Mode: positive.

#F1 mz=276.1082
(83.049;14) (C5H7O+); (102.055;4); (102.093;3); (105.031;2); (112.048;3); (112.077;4); (130.019;2); (130.050;29) (C5H8NO3+); (131.044;3); (144.102;32) (C7H14NO2+); (155.078;3); (156.034;2); (172.097;100) (C8H14NO3+); (172.976;3); (173.065;2); (173.100;11); (187.062;3); (190.109;23) (C8H16NO4+); (191.089;3); (215.068;3); (229.086;5); (230.096;3); (258.102;8); (259.097;4); (260.060;2)
Annotation?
Likely formula C11H17NO7 ([M+H]+, ion C11H18NO7+). Likely class: Carboxylic acids and derivatives. RT 1.4 min.

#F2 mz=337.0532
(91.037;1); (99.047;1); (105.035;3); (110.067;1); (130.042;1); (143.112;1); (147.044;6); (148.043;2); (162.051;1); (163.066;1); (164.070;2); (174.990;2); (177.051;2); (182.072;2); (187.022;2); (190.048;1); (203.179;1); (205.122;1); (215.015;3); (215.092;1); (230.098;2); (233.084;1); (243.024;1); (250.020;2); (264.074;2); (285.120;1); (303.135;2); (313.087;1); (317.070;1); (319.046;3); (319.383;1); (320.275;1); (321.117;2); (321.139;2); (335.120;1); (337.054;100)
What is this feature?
The ion is C13H14NaO9+. Another ion of the same compound would help confirm this. RT 1.4 min.

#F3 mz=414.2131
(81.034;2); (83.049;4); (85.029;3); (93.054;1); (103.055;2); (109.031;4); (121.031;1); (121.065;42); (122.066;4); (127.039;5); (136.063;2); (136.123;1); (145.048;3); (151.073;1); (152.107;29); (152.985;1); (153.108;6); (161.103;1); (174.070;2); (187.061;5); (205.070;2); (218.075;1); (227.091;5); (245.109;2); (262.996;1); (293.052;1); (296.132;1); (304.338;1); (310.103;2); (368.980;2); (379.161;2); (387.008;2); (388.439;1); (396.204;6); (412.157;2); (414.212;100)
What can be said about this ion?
Losses from the precursor: H2O to 396.204. Fragments with one fitting formula: 85.029 C4H5O2+. RT 1.4 min.

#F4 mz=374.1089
(77.037;6); (79.053;5) (C6H7+); (105.035;5) (C7H5O+); (106.034;5); (106.068;14); (119.052;6); (127.038;14) (C6H7O3+); (128.083;5); (129.090;11) (C7H13O2+); (130.052;8); (131.963;6); (132.961;5); (135.083;5); (137.061;7); (143.035;7); (147.044;100) (C9H7O2+); (148.048;9); (149.058;5) (C9H9O2+); (151.043;6); (159.017;6); (176.073;8); (177.054;5) (C10H9O3+); (183.077;5); (187.036;5); (195.073;5); (214.019;6) (C4H8NO9+); (217.057;5); (219.889;6); (235.062;6); (243.066;6) (C14H11O4+); (259.096;10); (271.092;7); (281.122;5); (297.117;8); (327.159;22); (331.128;12)
Annotation?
[M+NH4]+ of C15H16O10; probably Coumaroyl + C6H9O8, O=C(C=Cc1ccc(O)cc1)OC(C(=O)O)C(O)C(O)C(O)C(=O)O or a near isomer. A better scan would help confirm this. RT 1.4 min.
Ranked candidates for C15H16O10 [M+NH4]+: Coumaroyl + C6H9O8, O=C(C=Cc1ccc(O)cc1)OC(C(=O)O)C(O)C(O)C(O)C(=O)O: 41%; O=C(C=Cc1ccc(OC(=O)C(O)CO)cc1)OOC(=O)C(O)CO: 3%; none of these: 56%

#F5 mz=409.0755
(105.035;5) (C7H5O+); (121.066;3); (127.040;5) (C6H7O3+); (129.108;2); (136.065;16); (137.064;3); (140.050;2); (145.029;8) (C9H5O2+); (146.034;6); (147.045;3) (C9H7O2+ coumaroyl acylium); (161.074;2); (162.052;7); (163.037;3) (C7H8NaO3+); (163.094;2); (174.075;4); (177.054;42) (C10H9O3+ feruloyl acylium); (178.059;10); (187.051;4); (199.005;2); (199.038;23); (209.072;2); (232.050;2); (233.026;19) (C6H10NaO8+); (234.031;6); (248.095;3); (252.065;3); (263.969;3); (284.057;4); (286.164;2); (353.129;2); (365.174;2); (367.102;4); (390.013;2); (390.161;2); (407.144;5); (409.074;100) (C16H18NaO11+ precursor)
Identity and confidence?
[M+Na]+ of C16H18O11, probably O-Feruloylgalactaric acid, COc1cc(C=CC(=O)OC(C(=O)O)C(O)C(O)C(O)C(=O)O)ccc1O. Likely class: Organooxygen compounds. A better scan would help confirm this. RT 1.4 min.
Ranked candidates for C16H18O11 [M+Na]+: O-Feruloylgalactaric acid, COc1cc(C=CC(=O)OC(C(=O)O)C(O)C(O)C(O)C(=O)O)ccc1O: 80%; none of these: 20%

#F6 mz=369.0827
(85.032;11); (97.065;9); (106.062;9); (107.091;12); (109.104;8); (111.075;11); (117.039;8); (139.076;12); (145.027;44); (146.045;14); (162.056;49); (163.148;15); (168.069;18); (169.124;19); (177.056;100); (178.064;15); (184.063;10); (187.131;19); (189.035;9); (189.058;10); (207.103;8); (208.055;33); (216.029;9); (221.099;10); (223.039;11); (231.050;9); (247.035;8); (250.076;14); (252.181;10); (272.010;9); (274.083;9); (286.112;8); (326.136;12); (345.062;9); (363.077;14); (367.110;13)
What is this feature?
Tentative composition C16H17O10+. Another ion of the same compound would help confirm this. RT 1.4 min.

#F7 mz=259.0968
(86.095;1); (128.062;1); (128.133;1); (155.058;2); (169.023;2); (171.079;1) (C12H11O+); (173.026;1); (173.058;3) (C11H9O2+); (174.032;1); (177.054;2) (C10H9O3+); (187.035;1); (188.051;1); (189.056;6) (C11H9O3+); (193.050;3) (C10H9O4+); (200.092;1); (201.051;3); (202.022;2); (202.084;1); (203.109;2); (205.049;9) (C11H9O4+); (213.057;2); (214.058;1); (215.024;1); (217.050;9) (C12H9O4+); (217.083;2); (218.053;1); (227.071;6) (C14H11O3+); (229.050;23) (C13H9O4+); (230.026;1); (230.052;1); (231.057;2); (231.101;2) (C14H15O3+); (243.072;2); (243.092;2); (244.069;5); (259.096;100) (C15H15O4+ precursor)
Annotation?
Likely formula C15H14O4 ([M+H]+, ion C15H15O4+). RT 1.5 min.
Ranked candidates for C15H14O4 [M+H]+: Xanthoxyletin, COc1c2c(cc3oc(=O)ccc13)OC(C)(C)C=C2: 24%; 5-Methoxyseselin, COc1cc2c(c3oc(=O)ccc13)C=CC(C)(C)O2: 7%; none of these: 69%

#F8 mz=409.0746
(85.064;2); (99.084;2); (117.036;3); (118.037;3); (127.038;3); (127.110;2); (136.056;2); (145.027;12); (149.056;2); (150.068;2); (160.077;2); (163.058;3); (163.091;1); (177.055;46) (C10H9O3+); (178.060;6); (183.069;1); (193.122;3) (C12H17O2+); (199.037;18) (C10H8NaO3+); (215.011;2); (217.048;3); (227.062;1); (229.147;2); (231.009;2); (231.157;2); (232.973;2); (233.030;20) (C8H9O8+); (234.018;3); (235.030;2); (287.042;2); (293.110;1); (353.098;2); (390.165;1); (391.062;4) (C16H16NaO10+); (391.095;2); (407.162;1); (409.075;100) (C16H18NaO11+ precursor)
Identity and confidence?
Tentatively O-Feruloylgalactaric acid, COc1cc(C=CC(=O)OC(C(=O)O)C(O)C(O)C(O)C(=O)O)ccc1O (C16H18O11, [M+Na]+). RT 1.5 min.
Ranked candidates for C16H18O11 [M+Na]+: O-Feruloylgalactaric acid, COc1cc(C=CC(=O)OC(C(=O)O)C(O)C(O)C(O)C(=O)O)ccc1O: 65%; none of these: 35%

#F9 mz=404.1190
(107.048;5) (C7H7O+); (117.030;4); (127.040;3); (145.029;17) (C9H5O2+); (149.061;4) (C9H9O2+ (piece *C=Cc1ccc(O)c(OC)c1)); (177.055;100) (C10H9O3+ feruloyl acylium); (178.059;12); (209.079;5) (C11H13O4+); (227.092;6) (C11H15O5+)
Which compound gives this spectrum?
[M+NH4]+ of C16H18O11, probably O-Feruloylgalactaric acid, COc1cc(C=CC(=O)OC(C(=O)O)C(O)C(O)C(O)C(=O)O)ccc1O. RT 1.5 min.
Ranked candidates for C16H18O11 [M+NH4]+: O-Feruloylgalactaric acid, COc1cc(C=CC(=O)OC(C(=O)O)C(O)C(O)C(O)C(=O)O)ccc1O: 79%; none of these: 21%

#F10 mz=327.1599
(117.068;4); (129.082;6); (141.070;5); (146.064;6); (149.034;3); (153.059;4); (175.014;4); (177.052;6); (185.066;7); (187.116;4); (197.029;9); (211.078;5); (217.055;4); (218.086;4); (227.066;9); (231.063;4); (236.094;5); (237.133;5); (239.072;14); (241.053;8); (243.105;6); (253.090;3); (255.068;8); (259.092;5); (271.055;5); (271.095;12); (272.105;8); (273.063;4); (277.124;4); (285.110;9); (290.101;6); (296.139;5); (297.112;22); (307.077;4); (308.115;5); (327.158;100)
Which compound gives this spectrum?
Likely formula C20H22O4 ([M+H]+, ion C20H23O4+). RT 1.5 min.

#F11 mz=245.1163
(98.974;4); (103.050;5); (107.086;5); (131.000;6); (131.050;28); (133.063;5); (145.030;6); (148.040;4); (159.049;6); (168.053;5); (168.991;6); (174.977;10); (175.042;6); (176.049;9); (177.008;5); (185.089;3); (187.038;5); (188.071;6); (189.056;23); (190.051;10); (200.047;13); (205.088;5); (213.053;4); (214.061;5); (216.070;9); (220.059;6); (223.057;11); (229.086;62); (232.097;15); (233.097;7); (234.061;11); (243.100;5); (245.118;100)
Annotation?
Tentative composition C15H17O3+. RT 1.5 min.

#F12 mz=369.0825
(91.056;2); (97.067;3); (105.020;2); (105.031;3); (106.038;2); (117.034;4); (127.042;8); (145.028;17) (C9H5O2+); (146.033;4); (159.002;2); (177.054;100) (C10H9O3+); (178.059;11); (207.081;2); (231.038;3); (263.116;2); (327.169;2); (348.089;2); (369.083;6) (C16H17O10+ precursor)
What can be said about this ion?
Tentative composition C16H17O10+. Another ion of the same compound would help confirm this. RT 1.5 min.

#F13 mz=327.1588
(105.036;4); (107.046;4); (112.086;3); (117.074;4); (143.088;4); (145.103;4); (147.043;20) (C9H7O2+); (147.107;4); (149.103;3); (151.113;5) (C10H15O+); (162.048;3); (165.053;8) (C9H9O3+); (166.101;4); (167.086;3) (C13H11+); (215.034;6) (C12H7O4+); (217.048;5) (C12H9O4+); (221.078;5); (229.032;4); (236.099;4); (237.098;4); (239.068;25) (C15H11O3+); (241.052;9); (243.116;4) (C19H15+); (252.040;5); (257.992;4); (259.098;6) (C15H15O4+); (260.099;4); (270.116;4); (271.098;22) (C16H15O4+); (285.111;22) (C17H17O4+); (297.112;19) (C18H17O4+); (298.090;4); (311.135;4); (319.695;4); (325.113;3); (327.159;100) (C20H23O4+ precursor)
Identity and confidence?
Likely formula C20H22O4 ([M+H]+, ion C20H23O4+). RT 1.5 min.
Ranked candidates for C20H22O4 [M+H]+: Dentatin, C=CC(C)(C)c1c2c(c(OC)c3ccc(=O)oc13)C=CC(C)(C)O2: 32%; C=CC(C)(C)c1c(OC)c2c(c3ccc(=O)oc13)OC(C)(C)C=C2: 5%; none of these: 63%

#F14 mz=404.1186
(85.028;11) (C4H5O2+); (97.029;4); (105.021;6); (109.030;2); (127.039;19) (C6H7O3+); (130.053;2); (145.030;17) (C9H5O2+); (145.049;15) (C6H9O4+); (149.059;3); (177.055;100) (C10H9O3+ feruloyl acylium); (178.060;3); (231.051;3); (249.058;3)
Identity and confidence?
[M+NH4]+ of C16H18O11, probably O-Feruloylgalactaric acid, COc1cc(C=CC(=O)OC(C(=O)O)C(O)C(O)C(O)C(=O)O)ccc1O. RT 1.6 min.
Ranked candidates for C16H18O11 [M+NH4]+: O-Feruloylgalactaric acid, COc1cc(C=CC(=O)OC(C(=O)O)C(O)C(O)C(O)C(=O)O)ccc1O: 76%; none of these: 24%

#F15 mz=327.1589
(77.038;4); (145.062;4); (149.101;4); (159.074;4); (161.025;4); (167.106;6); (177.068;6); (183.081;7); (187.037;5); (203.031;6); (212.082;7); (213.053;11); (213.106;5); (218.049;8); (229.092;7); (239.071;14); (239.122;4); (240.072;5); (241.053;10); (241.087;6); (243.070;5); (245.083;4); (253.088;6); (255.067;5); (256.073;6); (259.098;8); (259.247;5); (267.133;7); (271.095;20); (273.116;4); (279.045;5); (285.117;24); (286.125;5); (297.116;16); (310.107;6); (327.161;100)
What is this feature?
Likely formula C20H22O4 ([M+H]+, ion C20H23O4+). RT 1.6 min.

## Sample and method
Sample origin: Citrus sinensis
Instrument: maXis 4G
Preparation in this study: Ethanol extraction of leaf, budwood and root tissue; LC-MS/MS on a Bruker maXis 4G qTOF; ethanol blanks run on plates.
Health: Sick
Extract: ethanol
Disease rating: 4
Genotype: rootstock Swingle
Strain: Valencia scion
Setting: orchard grove
Material: Leaf
Study: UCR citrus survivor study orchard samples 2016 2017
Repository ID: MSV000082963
